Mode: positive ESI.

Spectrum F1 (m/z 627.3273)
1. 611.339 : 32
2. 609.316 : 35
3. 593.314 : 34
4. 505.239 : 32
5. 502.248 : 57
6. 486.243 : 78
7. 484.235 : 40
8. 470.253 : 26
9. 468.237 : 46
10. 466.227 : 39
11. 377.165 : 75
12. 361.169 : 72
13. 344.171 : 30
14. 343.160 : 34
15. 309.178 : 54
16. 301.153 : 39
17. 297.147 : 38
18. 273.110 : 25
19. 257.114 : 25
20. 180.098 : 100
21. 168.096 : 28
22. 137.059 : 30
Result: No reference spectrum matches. No formula scored well. Losses from the precursor: H2O to 609.316. It comes off at 6.2 min.

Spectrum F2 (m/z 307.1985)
1. 248.180 : 3
2. 247.177 : 16
3. 183.117 : 11
4. 182.116 : 100 <C10H16NO2+ loss of C7H11NO>
5. 180.099 : 2
6. 165.091 : 2
7. 164.105 : 15
8. 136.111 : 7 <C9H14N+ loss of C8H13NO3>
9. 126.090 : 6 <C7H12NO+ loss of C10H15NO2>
10. 123.099 : 7
11. 122.095 : 76 <C8H12N+ loss of C9H15NO3>
12. 108.079 : 4
13. 107.072 : 2
14. 105.069 : 2
Result: Tentative composition C17H27N2O3+. (p = 0.51). It comes off at 5.7 min.

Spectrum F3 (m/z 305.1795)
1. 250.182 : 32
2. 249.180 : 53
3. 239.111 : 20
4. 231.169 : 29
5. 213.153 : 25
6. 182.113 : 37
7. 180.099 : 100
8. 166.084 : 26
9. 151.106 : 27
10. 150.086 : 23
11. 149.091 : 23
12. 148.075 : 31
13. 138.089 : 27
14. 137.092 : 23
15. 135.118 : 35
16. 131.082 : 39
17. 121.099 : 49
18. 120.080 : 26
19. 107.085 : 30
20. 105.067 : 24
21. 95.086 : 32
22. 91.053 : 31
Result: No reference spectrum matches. No formula scored well. Low-mass fragments fit 151.106 C5H15N2O3+, 149.091 C5H13N2O3+, 135.118 C10H15+, 95.086 C7H11+. It comes off at 6.4 min.

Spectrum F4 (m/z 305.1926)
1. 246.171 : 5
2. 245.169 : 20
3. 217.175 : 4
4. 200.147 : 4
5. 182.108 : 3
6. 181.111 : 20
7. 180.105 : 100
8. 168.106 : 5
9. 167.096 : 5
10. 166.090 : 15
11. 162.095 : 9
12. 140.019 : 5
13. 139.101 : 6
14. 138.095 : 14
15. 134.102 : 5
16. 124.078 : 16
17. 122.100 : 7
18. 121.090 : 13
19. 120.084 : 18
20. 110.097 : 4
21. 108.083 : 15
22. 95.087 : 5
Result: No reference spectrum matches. No formula scored well. Losses from the precursor: C2H4O2 to 245.169. Low-mass fragments fit 95.087 C7H11+. It comes off at 4.5 min.

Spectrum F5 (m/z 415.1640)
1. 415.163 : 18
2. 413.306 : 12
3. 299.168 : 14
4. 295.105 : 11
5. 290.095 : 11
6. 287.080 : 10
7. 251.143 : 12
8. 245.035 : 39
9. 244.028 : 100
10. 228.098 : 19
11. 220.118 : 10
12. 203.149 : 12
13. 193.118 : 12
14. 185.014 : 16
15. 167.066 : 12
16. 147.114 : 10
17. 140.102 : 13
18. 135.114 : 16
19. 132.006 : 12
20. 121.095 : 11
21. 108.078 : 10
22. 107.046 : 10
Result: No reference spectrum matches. No formula scored well. Low-mass fragments fit 121.095 C4H13N2O2+. It comes off at 6.0 min.

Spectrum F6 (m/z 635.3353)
1. 635.336 : 20 <C33H48N4NaO7+ precursor>
2. 633.303 : 20
3. 347.157 : 15
4. 345.175 : 11
5. 344.170 : 15
6. 343.161 : 22
7. 333.171 : 11
8. 332.160 : 17
9. 331.159 : 86
10. 329.161 : 10
11. 327.156 : 21
12. 315.164 : 16
13. 301.148 : 11
14. 293.186 : 10
15. 289.156 : 16
16. 206.074 : 20 <C4H13N3NaO5+>
17. 203.087 : 12
18. 202.081 : 35
19. 180.099 : 100
20. 168.099 : 19
21. 148.072 : 14
22. 145.020 : 11 <C2H6N2NaO4+>
Result: Tentative composition C33H48N4NaO7+. A better scan would help confirm this. (p = 0.62). It comes off at 6.3 min.

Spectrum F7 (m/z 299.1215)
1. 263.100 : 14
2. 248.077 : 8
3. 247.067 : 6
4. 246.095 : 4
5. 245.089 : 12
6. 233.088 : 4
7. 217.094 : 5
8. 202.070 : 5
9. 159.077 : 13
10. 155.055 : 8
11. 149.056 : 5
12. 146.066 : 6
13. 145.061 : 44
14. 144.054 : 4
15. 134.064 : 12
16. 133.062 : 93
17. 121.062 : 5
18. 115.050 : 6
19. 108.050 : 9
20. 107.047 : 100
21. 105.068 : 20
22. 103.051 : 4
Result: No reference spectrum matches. No formula scored well. Losses from the precursor: 2 H2O to 263.100, 3 H2O to 245.089. It comes off at 6.0 min.

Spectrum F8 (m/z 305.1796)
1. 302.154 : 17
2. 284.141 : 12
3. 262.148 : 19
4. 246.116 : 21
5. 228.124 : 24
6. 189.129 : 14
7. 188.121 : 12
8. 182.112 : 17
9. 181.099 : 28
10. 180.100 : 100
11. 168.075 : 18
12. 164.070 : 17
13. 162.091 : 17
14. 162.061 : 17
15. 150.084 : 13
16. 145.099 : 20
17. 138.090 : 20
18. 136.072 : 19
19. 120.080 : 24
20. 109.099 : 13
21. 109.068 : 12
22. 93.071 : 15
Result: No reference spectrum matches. No formula scored well. Low-mass fragments fit 93.071 C7H9+. It comes off at 6.6 min.

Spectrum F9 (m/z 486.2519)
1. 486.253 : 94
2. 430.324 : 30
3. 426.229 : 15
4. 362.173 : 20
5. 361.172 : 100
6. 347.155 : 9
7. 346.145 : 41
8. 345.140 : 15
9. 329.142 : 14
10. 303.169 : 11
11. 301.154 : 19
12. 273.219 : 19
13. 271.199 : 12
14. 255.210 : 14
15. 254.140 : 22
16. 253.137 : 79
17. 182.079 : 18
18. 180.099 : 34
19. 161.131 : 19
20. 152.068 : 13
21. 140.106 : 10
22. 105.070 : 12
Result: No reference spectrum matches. Ranked ion formulas (unconfirmed): C24H40NO7S+ (94% of fragment height). Losses from the precursor: C2H4O2 to 426.229. It comes off at 6.2 min.

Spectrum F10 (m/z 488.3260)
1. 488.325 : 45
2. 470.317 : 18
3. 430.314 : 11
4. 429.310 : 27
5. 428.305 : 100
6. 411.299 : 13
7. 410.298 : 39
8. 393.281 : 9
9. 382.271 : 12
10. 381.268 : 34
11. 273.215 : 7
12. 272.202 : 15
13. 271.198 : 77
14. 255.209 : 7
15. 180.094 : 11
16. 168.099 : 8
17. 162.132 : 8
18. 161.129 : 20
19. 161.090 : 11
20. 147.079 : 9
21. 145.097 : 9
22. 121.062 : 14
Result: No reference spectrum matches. No formula scored well. Losses from the precursor: H2O to 470.317, C2H4O2 to 428.305. Low-mass fragments fit 161.090 C6H13N2O3+. It comes off at 6.5 min.

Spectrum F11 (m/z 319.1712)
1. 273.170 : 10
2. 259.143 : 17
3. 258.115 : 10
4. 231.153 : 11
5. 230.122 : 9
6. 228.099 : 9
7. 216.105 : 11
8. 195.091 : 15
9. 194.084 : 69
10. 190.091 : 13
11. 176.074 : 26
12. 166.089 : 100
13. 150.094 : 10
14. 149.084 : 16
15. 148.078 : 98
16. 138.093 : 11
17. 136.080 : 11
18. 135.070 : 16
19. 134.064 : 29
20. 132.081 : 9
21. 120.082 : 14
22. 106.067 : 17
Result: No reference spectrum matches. No formula scored well. Low-mass fragments fit 138.093 C8H12NO+, 132.081 C9H10N+. It comes off at 4.8 min.

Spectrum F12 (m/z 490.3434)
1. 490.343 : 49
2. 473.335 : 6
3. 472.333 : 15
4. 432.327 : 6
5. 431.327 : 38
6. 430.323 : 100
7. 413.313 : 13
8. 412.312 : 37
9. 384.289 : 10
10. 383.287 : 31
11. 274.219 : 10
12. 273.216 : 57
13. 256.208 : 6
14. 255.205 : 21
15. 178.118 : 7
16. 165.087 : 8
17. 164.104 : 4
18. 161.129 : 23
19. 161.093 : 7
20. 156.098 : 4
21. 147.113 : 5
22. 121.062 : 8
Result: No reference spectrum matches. No formula scored well. Losses from the precursor: H2O to 472.333, C2H4O2 to 430.323. It comes off at 6.2 min.

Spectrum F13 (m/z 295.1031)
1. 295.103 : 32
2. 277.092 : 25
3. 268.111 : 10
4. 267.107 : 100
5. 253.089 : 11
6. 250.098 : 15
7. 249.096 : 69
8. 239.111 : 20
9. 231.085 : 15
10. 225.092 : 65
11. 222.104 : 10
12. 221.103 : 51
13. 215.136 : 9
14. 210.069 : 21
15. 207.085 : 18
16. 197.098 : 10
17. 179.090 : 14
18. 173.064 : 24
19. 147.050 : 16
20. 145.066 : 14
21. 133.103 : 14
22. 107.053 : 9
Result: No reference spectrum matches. No formula scored well. Losses from the precursor: H2O to 277.092, CO to 267.107, CH2O2 to 249.096, C2H2O3 to 221.103. It comes off at 4.7 min.

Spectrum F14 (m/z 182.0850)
1. 180.138 : 5
2. 164.074 : 14 <C6H14NO2S+ loss of H2O>
3. 162.089 : 5
4. 159.076 : 4
5. 146.109 : 6
6. 146.057 : 4
7. 141.980 : 4
8. 138.071 : 4
9. 137.082 : 13
10. 136.079 : 100 <C5H14NOS+ loss of CH2O2>
11. 136.044 : 4 <C4H10NO2S+ loss of C2H6O>
12. 122.063 : 4 <C4H12NOS+ loss of C2H4O2>
13. 121.088 : 12 <C5H13O3+ loss of CH3NS>
14. 121.056 : 7
15. 120.080 : 17
16. 109.055 : 4
17. 106.068 : 7 <C4H12NS+ loss of C2H4O3>
18. 105.007 : 5
19. 97.970 : 8
20. 93.061 : 4
21. 92.060 : 5
22. 91.054 : 12
Result: Tentative composition C6H16NO3S+. (p = 0.53). It comes off at 4.7 min.

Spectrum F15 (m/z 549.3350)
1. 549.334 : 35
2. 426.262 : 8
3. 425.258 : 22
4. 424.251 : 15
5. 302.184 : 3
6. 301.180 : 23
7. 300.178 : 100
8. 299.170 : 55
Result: Tentative composition C32H43N4O4+. What was isolated is the M+2 isotope of that ion. (p = 0.62). It comes off at 6.0 min.

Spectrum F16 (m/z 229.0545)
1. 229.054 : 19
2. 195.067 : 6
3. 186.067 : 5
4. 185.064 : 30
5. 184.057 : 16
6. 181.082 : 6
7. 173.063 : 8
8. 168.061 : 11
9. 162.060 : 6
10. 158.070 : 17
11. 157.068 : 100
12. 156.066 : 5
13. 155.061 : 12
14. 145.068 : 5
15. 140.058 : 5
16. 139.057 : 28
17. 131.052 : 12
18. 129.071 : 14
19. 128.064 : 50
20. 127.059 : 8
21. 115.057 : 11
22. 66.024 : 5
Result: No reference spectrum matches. Ranked ion formulas (unconfirmed): C10H13O4S+ (74% of fragment height). Losses from the precursor: CO2 to 185.064. It comes off at 5.1 min.

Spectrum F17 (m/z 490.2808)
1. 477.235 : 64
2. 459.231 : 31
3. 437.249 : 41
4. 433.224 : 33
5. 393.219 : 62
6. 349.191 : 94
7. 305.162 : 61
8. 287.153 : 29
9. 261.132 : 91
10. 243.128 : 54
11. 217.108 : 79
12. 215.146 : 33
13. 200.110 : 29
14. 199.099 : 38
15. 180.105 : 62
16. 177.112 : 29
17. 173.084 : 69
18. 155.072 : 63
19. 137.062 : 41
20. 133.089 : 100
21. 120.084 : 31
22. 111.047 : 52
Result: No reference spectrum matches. Ranked ion formulas (unconfirmed): C24H44NO7S+ (90% of fragment height). It comes off at 4.4 min.

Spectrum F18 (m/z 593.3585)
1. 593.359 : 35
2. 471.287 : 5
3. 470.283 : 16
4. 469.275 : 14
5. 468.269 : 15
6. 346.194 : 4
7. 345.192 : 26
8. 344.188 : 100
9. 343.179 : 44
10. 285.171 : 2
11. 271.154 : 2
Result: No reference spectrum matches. Ranked ion formulas (unconfirmed): C33H54O7P+ (98% of fragment height). It comes off at 5.3 min.

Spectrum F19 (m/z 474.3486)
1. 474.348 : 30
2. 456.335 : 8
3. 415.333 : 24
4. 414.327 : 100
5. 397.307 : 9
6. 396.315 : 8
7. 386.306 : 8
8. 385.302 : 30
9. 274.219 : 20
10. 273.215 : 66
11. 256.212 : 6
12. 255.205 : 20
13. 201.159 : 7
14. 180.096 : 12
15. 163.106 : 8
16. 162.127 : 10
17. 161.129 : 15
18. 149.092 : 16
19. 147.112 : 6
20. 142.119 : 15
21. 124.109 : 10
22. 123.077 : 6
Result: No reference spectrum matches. No formula scored well. Losses from the precursor: C2H4O2 to 414.327. Low-mass fragments fit 163.106 C6H15N2O3+. It comes off at 6.7 min.

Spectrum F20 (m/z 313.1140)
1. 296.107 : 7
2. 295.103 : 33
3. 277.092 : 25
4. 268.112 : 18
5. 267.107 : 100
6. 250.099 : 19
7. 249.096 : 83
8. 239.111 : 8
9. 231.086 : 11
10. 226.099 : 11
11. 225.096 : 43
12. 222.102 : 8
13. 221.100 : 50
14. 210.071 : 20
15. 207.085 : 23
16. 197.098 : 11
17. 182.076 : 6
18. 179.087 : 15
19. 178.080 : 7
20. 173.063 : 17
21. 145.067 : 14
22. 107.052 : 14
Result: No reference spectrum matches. No formula scored well. Losses from the precursor: H2O to 295.103, 2 H2O to 277.092, CH2O2 to 267.107, CH2O2 + H2O to 249.096. It comes off at 4.7 min.

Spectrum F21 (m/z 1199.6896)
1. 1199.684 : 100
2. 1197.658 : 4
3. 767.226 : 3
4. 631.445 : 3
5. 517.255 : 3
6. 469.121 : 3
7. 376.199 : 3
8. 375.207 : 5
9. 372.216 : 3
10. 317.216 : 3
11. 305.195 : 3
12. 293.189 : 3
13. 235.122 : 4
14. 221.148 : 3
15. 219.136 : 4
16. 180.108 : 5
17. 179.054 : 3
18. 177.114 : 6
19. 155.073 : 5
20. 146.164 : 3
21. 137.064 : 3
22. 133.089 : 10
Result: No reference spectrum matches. No formula scored well. Low-mass fragments fit 146.164 C7H20N3+. It comes off at 4.8 min.

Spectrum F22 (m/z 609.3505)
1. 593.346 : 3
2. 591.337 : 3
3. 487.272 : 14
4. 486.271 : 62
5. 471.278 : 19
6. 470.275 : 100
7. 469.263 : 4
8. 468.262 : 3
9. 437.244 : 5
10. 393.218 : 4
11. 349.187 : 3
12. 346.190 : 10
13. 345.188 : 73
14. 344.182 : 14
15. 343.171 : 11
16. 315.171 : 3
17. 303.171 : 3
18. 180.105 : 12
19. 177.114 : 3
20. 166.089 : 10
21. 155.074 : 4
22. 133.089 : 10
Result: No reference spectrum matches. Ranked ion formulas (unconfirmed): C28H54N2O10P+ (97% of fragment height). It comes off at 4.8 min.

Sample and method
Sample origin: Homo sapiens
Mass spectrometer: maXis
Study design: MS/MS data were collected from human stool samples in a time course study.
Material: stool
Method: maXis instrument, MS/MS
Dataset: Human Stool Study from Human Stool
Keywords: Human, Time Course, Stool
